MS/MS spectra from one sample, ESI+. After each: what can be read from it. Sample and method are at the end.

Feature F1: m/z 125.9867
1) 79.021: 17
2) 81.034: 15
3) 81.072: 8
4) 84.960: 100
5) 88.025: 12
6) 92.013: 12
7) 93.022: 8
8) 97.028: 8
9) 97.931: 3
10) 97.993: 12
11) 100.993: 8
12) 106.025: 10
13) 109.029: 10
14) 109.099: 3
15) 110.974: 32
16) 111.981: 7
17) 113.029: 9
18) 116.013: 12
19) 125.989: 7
Reads as inorganic or metal-containing ion. A better scan would help confirm this. Confidence 0.78. Retention 3.8 min.

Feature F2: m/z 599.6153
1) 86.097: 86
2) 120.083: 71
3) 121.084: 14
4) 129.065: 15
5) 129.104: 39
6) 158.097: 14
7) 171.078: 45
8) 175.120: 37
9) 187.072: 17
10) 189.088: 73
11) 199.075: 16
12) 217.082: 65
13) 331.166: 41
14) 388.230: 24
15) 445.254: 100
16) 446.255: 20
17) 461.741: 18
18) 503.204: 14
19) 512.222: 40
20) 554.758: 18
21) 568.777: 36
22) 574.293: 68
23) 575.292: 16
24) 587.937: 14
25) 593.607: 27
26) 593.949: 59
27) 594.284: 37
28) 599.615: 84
Fragments with one fitting formula: 158.097 C11H12N+, 86.097 C5H12N+. Commonly read as 86.097 (leucine or isoleucine immonium), though other structures fit. Retention 3.8 min.

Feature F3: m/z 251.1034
1) 88.040: 19 <C3H6NO2+ (C9H9NO2 lost)>
2) 93.071: 5
3) 94.067: 18
4) 95.071: 9
5) 120.044: 13
6) 121.048: 9
7) 130.049: 8
8) 132.044: 14 <C8H6NO+ (C4H9NO3 lost)>
9) 136.076: 8 <C8H10NO+ (C4H5NO3 lost)>
10) 137.096: 7 <C9H13O+ (C3H2N2O3 lost)>
11) 146.061: 100 <C9H8NO+ (C3H7NO3 lost)>
12) 147.063: 15
13) 158.046: 21 <C6H8NO4+ (C6H7N lost)>
14) 159.015: 10
15) 164.092: 5
16) 167.104: 5
17) 173.056: 5 <C6H9N2O4+ (C6H6 lost)>
18) 174.057: 37
19) 175.059: 9
20) 192.064: 28
21) 204.135: 6
22) 205.014: 5
23) 207.092: 6
24) 209.094: 22 <C10H13N2O3+ (C2H2O lost)>
25) 217.126: 5
26) 223.060: 5
27) 229.047: 7
28) 233.090: 10
[M+H]+ of C12H14N2O4; best candidate, uncertain: 2-acetamido-4-(2-aminophenyl)-4-oxobutanoic acid, CC(=O)NC(CC(=O)c1ccccc1N)C(=O)O. Confidence 0.53. Retention 3.8 min.
Ranked candidates for C12H14N2O4 [M+H]+: 2-acetamido-4-(2-aminophenyl)-4-oxobutanoic acid, CC(=O)NC(CC(=O)c1ccccc1N)C(=O)O (53%) | none of these (47%)

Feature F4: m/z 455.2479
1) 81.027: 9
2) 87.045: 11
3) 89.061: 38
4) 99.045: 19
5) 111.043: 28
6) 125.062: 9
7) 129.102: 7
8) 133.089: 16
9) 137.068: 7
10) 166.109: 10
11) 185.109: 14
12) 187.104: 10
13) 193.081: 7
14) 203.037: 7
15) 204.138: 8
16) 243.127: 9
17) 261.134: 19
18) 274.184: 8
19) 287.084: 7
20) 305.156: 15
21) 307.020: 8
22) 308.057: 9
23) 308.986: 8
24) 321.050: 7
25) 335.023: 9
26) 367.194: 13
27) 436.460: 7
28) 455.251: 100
Fragments with one fitting formula: 87.045 C4H7O2+. Retention 3.8 min.

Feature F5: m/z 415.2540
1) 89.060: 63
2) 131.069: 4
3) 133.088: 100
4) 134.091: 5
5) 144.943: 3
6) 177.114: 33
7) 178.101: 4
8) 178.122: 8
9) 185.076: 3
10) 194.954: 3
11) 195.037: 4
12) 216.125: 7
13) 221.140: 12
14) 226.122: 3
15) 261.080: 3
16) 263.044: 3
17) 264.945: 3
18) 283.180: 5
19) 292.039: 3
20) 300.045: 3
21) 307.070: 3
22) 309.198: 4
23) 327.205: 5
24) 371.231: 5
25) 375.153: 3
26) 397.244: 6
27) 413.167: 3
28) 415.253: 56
Composition C18H39O10+; not identified further. A better scan would help confirm this. Much of the strong signal is not assigned to this ion. Retention 3.9 min.

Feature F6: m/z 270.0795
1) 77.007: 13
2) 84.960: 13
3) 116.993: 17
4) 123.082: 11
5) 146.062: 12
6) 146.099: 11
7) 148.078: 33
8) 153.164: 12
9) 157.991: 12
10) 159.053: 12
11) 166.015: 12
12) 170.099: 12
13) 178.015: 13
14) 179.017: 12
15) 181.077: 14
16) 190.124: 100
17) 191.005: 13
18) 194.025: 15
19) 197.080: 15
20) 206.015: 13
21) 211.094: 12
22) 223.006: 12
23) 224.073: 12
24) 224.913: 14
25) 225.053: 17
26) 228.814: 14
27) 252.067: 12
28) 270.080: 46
Ion formula probably C12H16NO4S+. A better scan would help confirm this. Retention 3.9 min.

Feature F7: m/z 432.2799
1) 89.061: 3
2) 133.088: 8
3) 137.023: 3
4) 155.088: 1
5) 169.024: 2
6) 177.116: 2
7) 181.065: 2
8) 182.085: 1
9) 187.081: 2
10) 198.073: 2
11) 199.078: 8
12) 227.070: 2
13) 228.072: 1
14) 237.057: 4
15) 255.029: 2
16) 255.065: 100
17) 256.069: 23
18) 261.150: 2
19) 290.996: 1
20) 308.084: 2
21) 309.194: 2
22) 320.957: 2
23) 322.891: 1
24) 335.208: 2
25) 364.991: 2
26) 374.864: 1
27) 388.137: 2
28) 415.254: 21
Composition C18H42NO10+; not identified further. A better scan would help confirm this. Much of the strong signal is not assigned to this ion. Retention 3.9 min.

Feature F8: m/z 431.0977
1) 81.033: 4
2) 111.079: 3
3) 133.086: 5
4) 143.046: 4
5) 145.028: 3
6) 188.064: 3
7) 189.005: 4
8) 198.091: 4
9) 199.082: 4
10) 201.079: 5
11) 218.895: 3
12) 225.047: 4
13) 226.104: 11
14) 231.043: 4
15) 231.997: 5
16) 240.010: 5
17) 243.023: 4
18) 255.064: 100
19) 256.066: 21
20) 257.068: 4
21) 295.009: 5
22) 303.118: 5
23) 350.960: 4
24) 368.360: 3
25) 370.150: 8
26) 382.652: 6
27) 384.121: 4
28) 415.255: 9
Composition C21H19O10+; not identified further. A better scan would help confirm this. Retention 4.0 min.

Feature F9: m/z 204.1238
1) 83.050: 2
2) 86.098: 63
3) 87.102: 2
4) 100.991: 2
5) 102.059: 2
6) 109.068: 2
7) 110.065: 2
8) 111.045: 2
9) 115.077: 2
10) 117.057: 3
11) 127.068: 3
12) 132.103: 17 <C6H14NO2+ (C3H4O2 lost)>
13) 142.067: 2
14) 142.130: 2
15) 143.073: 2
16) 150.063: 2
17) 158.000: 2
18) 158.091: 2
19) 158.119: 100 <C8H16NO2+ (CH2O2 lost)>
20) 159.122: 6
21) 163.085: 2
22) 179.003: 2
23) 181.026: 2
24) 186.112: 5
25) 187.123: 2
26) 193.999: 2
27) 196.989: 2
28) 204.124: 19 <C9H18NO4+ (precursor)>
Composition C9H18NO4+; not identified further. A better scan would help confirm this. Confidence 0.90. Retention 4.0 min.

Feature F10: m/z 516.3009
1) 87.045: 7 <C4H7O2+>
2) 89.060: 24
3) 99.045: 20 <C5H7O2+>
4) 125.061: 7 <C7H9O2+>
5) 129.053: 3
6) 133.087: 22
7) 137.061: 6 <C8H9O2+>
8) 151.099: 11 <C9H13NO+•>
9) 155.070: 10 <C8H11O3+>
10) 158.094: 4
11) 175.099: 4
12) 177.114: 6
13) 221.127: 3
14) 243.119: 3
15) 257.137: 3
16) 261.129: 13 <C19H17O+>
17) 274.984: 4
18) 305.159: 4 <C14H25O7+>
19) 310.995: 3
20) 349.178: 4
21) 393.215: 5
22) 475.137: 3
23) 499.275: 100 <C26H43O7S+ (NH3 lost)>
24) 500.278: 31
25) 501.283: 4
26) 502.263: 4
27) 503.324: 4
28) 516.301: 45 <C26H46NO7S+ (precursor)>
Ion formula probably C26H46NO7S+. A better scan would help confirm this. Confidence 0.62. Retention 4.0 min.
Ranked candidates for C26H45NO7S [M+H]+: taurohyocholic acid, CC(CCC(=O)NCCS(=O)(=O)O)C1CCC2C3C(O)C(O)C4CC(O)CCC4(C)C3CCC12C (10%) | CC(CCC(=O)NCCS(=O)(=O)O)C1CCC2C3(O)CCC4CC(O)CCC4(C)C3CC(O)C12C (6%) | none of these (84%)

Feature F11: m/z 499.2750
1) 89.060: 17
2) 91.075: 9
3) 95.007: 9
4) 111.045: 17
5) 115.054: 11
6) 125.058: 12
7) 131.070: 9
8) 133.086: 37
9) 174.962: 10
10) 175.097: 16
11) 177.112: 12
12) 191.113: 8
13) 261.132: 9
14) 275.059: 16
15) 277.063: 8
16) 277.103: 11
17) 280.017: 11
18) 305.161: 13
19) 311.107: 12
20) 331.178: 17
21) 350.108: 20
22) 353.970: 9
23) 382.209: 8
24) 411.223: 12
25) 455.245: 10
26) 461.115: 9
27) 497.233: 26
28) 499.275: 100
Ion formula probably C22H43O12+. A better scan would help confirm this. Retention 4.0 min.

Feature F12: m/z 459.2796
1) 87.045: 5 <C4H7O2+>
2) 89.061: 65 <C4H9O2+>
3) 90.060: 2
4) 131.071: 8 <C6H11O3+>
5) 133.087: 100 <C6H13O3+>
6) 134.088: 5
7) 135.098: 3
8) 175.098: 5
9) 177.113: 39 <C8H17O4+>
10) 178.114: 8
11) 216.888: 2
12) 221.139: 19 <C10H21O5+>
13) 222.141: 3
14) 255.989: 2
15) 265.161: 6
16) 270.055: 4
17) 283.187: 3
18) 285.079: 12
19) 286.079: 6
20) 327.207: 3
21) 348.093: 2
22) 353.215: 2
23) 371.222: 3
24) 372.229: 3
25) 389.178: 2
26) 415.257: 6 <C18H39O10+ (C2H4O lost)>
27) 443.220: 2
28) 459.281: 60 <C20H43O11+ (precursor)>
[M+H]+ of C20H42O11; probably decaethylene glycol, OCCOCCOCCOCCOCCOCCOCCOCCOCCOCCO or a near isomer. Likely class: Organooxygen compounds. Confidence 0.81. Retention 4.0 min.
Ranked candidates for C20H42O11 [M+H]+: decaethylene glycol, OCCOCCOCCOCCOCCOCCOCCOCCOCCOCCO (42%) | none of these (58%)

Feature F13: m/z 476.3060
1) 84.084: 12
2) 89.061: 65 <C4H9O2+>
3) 90.064: 12
4) 103.037: 19
5) 133.089: 100
6) 136.078: 19
7) 163.097: 13 <C7H15O4+>
8) 177.113: 54 <C8H17O4+>
9) 207.059: 12
10) 212.895: 10
11) 234.991: 11
12) 237.112: 17
13) 251.002: 12
14) 285.144: 16
15) 286.046: 11
16) 305.020: 11
17) 338.096: 11
18) 357.706: 14
19) 367.992: 16
20) 382.140: 11
21) 395.905: 11
22) 411.188: 16
23) 417.179: 10
24) 422.405: 15
25) 429.928: 11
26) 459.281: 86 <C20H43O11+ (NH3 lost)>
27) 460.282: 12
28) 476.302: 38
Ion formula probably C20H46NO11+. Likely class: Organooxygen compounds. Confidence 0.76. Retention 4.1 min.

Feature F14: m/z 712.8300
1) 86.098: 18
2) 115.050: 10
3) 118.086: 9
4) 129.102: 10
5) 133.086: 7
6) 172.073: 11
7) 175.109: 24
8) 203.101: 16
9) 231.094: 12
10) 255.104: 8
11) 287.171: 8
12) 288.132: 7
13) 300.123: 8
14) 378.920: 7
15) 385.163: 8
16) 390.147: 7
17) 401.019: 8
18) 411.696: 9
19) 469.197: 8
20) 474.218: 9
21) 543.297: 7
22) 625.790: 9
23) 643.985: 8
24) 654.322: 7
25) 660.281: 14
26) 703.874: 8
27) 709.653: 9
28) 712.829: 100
Fragments with one fitting formula: 118.086 C5H12NO2+, 115.050 C4H7N2O2+. Retention 4.1 min.

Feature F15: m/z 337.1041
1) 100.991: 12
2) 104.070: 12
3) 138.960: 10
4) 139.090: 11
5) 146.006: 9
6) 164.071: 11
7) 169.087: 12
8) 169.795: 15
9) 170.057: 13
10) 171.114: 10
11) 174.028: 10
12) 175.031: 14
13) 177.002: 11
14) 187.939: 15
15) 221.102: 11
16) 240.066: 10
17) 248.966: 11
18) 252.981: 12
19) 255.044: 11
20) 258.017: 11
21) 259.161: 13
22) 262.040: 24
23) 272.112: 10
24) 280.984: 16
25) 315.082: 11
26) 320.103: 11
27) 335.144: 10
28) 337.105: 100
Fragments with one fitting formula: 170.057 C6H8N3O3+, 169.087 C9H13O3+. Retention 4.1 min.

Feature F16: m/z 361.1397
1) 178.085: 8
2) 185.107: 5
3) 199.087: 10 <C12H11N2O+ (C6H10O5 lost)>
4) 199.123: 10 <C13H15N2+ (C5H6O6 lost)>
5) 200.097: 16
6) 200.135: 6
7) 201.103: 5 <C12H13N2O+ (C6H8O5 lost)>
8) 201.127: 5 <C14H17O+ (C4H4N2O5 lost)>
9) 213.102: 16
10) 216.036: 5
11) 225.101: 5
12) 227.081: 8
13) 227.119: 6 <C14H15N2O+ (C4H6O5 lost)>
14) 228.089: 5
15) 229.094: 4
16) 240.089: 7 <C11H14NO5+ (C7H7NO lost)>
17) 241.097: 8 <C14H13N2O2+ (C4H8O4 lost)>
18) 255.115: 24 <C15H15N2O2+ (C3H6O4 lost)>
19) 256.118: 4
20) 271.107: 9 <C12H17NO6+•>
21) 273.123: 53
22) 274.128: 13
23) 283.108: 15 <C16H15N2O3+ (C2H6O3 lost)>
24) 301.119: 37 <C16H17N2O4+ (C2H4O2 lost)>
25) 302.123: 9
26) 333.144: 15 <C17H21N2O5+ (CO lost)>
27) 343.127: 15
28) 361.140: 100 <C18H21N2O6+ (precursor)>
C18H21N2O6+; most likely C18H20N2O6 as [M+H]+. No structure assigned. Confidence 0.92. Retention 4.1 min.
Ranked candidates for C18H20N2O6 [M+H]+: CC1=C(CCC(=O)O)C(=Cc2[nH]c(C=O)c(C)c2CCC(=O)O)NC1=O (in silico) (9%) | Cc1c(-c2[nH]c(C=O)c(CCC(=O)O)c2C)[nH]c(C=O)c1CCC(=O)O (in silico) (3%) | Cc1c(C=O)[nH]c(-c2[nH]c(C=O)c(C)c2CCC(=O)O)c1CCC(=O)O (in silico) (3%) | none of these (85%)

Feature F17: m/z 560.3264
1) 87.044: 6 <C4H7O2+>
2) 89.060: 15 <C4H9O2+>
3) 99.045: 7 <C5H7O2+>
4) 102.058: 3
5) 111.048: 4
6) 118.089: 3
7) 129.058: 3
8) 131.070: 6 <C6H11O3+>
9) 133.086: 21 <C6H13O3+>
10) 134.091: 4
11) 155.071: 6 <C8H11O3+>
12) 171.077: 4
13) 175.099: 3
14) 177.117: 11
15) 189.086: 5
16) 195.126: 4
17) 199.075: 4 <C13H11O2+>
18) 243.121: 3
19) 287.150: 4
20) 305.160: 9 <C14H25O7+>
21) 349.189: 4
22) 393.211: 3
23) 499.269: 3
24) 543.302: 100 <C24H47O13+ (NH3 lost)>
25) 544.302: 31
26) 545.309: 3
27) 554.219: 4
28) 560.328: 46 <C24H50NO13+ (precursor)>
Ion formula probably C24H50NO13+. Confidence 0.66. Retention 4.1 min.
Ranked candidates for C24H46O13 [M+NH4]+: OCCOCCOCCOCCOCCOC1COC2C(OCCOCCOCCOCCO)COC12 (in silico) (9%) | OCCOCCOCCOCCOCCOC=COC=COCCOCCOCCOCCOCCO (in silico) (4%) | O=C(O)CCCCC(=O)OCCOCCOCCOCCOCCOCCOCCOCCOCCO (3%) | none of these (84%)

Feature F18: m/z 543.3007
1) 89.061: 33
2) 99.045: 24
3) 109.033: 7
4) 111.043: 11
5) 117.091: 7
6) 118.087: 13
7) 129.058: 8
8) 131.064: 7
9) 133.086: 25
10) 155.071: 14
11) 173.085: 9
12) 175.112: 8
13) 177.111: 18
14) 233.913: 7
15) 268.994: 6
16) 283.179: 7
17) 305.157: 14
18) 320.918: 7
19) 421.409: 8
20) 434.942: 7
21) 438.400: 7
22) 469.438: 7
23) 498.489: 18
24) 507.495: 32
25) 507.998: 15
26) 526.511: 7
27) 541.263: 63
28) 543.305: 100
Ion formula probably C24H47O13+. A better scan would help confirm this. Retention 4.1 min.

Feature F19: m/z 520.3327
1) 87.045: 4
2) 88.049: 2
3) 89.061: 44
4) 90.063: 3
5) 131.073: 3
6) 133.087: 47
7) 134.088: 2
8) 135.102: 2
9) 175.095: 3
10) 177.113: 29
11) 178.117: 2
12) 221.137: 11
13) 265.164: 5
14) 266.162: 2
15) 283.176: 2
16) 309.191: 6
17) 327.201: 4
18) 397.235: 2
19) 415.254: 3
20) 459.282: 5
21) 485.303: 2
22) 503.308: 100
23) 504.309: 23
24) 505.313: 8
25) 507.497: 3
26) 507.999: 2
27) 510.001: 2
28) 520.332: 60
Neutral losses: NH3 to 503.308. Fragments with one fitting formula: 133.087 C6H13O3+, 89.061 C4H9O2+. Commonly read as 133.087 (polyethylene glycol unit), 89.061 (polyethylene glycol unit), though other structures fit. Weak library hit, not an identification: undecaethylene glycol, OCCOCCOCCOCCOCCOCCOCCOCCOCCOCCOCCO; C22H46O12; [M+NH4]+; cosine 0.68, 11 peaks. Retention 4.2 min.

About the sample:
Species: Mus musculus
Acquired on: maXis 4G
Preparation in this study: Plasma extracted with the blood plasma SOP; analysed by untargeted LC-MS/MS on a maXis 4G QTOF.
Group: specific-pathogen-free mouse
Title: Nobel twin study blood plasma
MassIVE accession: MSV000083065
